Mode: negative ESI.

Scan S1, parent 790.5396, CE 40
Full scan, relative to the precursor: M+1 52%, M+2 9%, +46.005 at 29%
>20%:
78.958, 283.242, 303.233 [C20H31O2-], 327.234 [C22H31O2-], 790.534 [precursor]
5-20%:
592.509
What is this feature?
Probably PE 40:6, C45H78NO8P, as [M-H]-. It comes off at 329 s.

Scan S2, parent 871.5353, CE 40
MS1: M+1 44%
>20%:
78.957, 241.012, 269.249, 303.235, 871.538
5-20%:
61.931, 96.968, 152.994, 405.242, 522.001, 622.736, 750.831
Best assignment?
Ion formula C46H80O13P-; adduct and structure open. This scan alone may not settle the call. It comes off at 330 s.

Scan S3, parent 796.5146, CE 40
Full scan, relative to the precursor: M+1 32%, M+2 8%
>20%:
78.958, 255.233 [C16H31O2-], 303.233 [C20H31O2-], 796.508 [precursor]
5-20%:
100.987, 138.018, 379.368, 546.087
What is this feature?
Probably PS 37:4, C43H76NO10P, as [M-H]-. It comes off at 335 s.

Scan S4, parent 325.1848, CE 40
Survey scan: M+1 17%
>20%:
183.011 [C8H7O3S- (loss of C10H22)], 325.185 [precursor]
5-20%:
197.027 [C9H9O3S- (loss of C9H20)]
<5%:
79.956, 119.049, 170.003, 184.019, 198.035, 216.010, 230.025
Identity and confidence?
Tentatively 4-dodecan-6-ylbenzenesulfonic acid, CCCCCCC(CCCCC)c1ccc(S(=O)(=O)O)cc1 or a related isomer (C18H30O3S, [M-H]-). Likely class: Benzene and substituted derivatives. It comes off at 334 s.
Structure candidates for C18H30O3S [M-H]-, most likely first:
4-dodecan-3-ylbenzenesulfonic acid, CCCCCCCCCC(CC)c1ccc(S(=O)(=O)O)cc1, p=30%
4-dodecan-2-ylbenzenesulfonic acid, CCCCCCCCCCC(C)c1ccc(S(=O)(=O)O)cc1, p=9%
4-dodecan-6-ylbenzenesulfonic acid, CCCCCCC(CCCCC)c1ccc(S(=O)(=O)O)cc1, p=3%
4-(4,6,8-trimethylnonan-3-yl)benzenesulfonic acid, CCC(c1ccc(S(=O)(=O)O)cc1)C(C)CC(C)CC(C)C, p=3%
none of these, p=55%

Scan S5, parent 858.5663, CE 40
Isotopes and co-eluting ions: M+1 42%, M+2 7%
>20%:
78.958, 283.243 [C21H31-], 327.234, 798.545 [C47H77NO7P- (loss of C2H4O2)]
5-20%:
113.925, 115.919, 210.101, 488.312
Annotation?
Probably PC O-40:9, C48H80NO7P, as [M+HCOO]-. It comes off at 328 s.

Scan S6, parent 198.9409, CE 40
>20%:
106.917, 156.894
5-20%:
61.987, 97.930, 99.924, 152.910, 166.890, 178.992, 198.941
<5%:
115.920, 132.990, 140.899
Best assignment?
Reads as inorganic or metal-containing ion. The spectrum may be mixed. It comes off at 326 s.

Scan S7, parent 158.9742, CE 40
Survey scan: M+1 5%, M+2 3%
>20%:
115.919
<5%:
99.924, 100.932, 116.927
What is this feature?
Reads as inorganic or metal-containing ion. It comes off at 330 s.

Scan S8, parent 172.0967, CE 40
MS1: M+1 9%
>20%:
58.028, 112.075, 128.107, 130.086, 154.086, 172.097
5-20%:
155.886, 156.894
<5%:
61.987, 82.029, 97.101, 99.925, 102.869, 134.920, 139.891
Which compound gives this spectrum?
Ion formula probably C8H14NO3-. It comes off at 332 s.

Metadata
Organism or sample type: Mus musculus
Instrument: Thermo Q Exactive Plus Orbitrap
Preparation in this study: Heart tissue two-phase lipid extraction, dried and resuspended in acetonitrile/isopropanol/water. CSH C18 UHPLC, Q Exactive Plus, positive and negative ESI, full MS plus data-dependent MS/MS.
Genotype: Fgf21 floxed control (wild type)
Material: heart
Method: negative ion mode, reversed phase C18
Time: 8 weeks post-surgery
Treatment: transverse aortic constriction
Project: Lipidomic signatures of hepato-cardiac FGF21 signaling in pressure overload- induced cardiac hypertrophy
